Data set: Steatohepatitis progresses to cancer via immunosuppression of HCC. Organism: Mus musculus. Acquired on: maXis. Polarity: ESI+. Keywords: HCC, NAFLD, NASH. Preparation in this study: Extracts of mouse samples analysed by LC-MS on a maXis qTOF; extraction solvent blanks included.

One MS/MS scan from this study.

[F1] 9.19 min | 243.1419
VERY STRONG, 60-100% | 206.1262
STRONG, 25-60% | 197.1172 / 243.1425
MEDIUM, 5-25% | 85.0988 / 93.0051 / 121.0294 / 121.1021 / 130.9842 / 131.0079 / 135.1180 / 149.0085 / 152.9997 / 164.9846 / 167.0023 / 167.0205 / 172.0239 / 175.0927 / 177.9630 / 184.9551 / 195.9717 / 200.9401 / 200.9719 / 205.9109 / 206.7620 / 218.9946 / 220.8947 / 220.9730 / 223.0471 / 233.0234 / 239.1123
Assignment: Low-mass fragments fit 135.1180 C10H15+, 121.1021 C9H13+. No formula scored well. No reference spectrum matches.
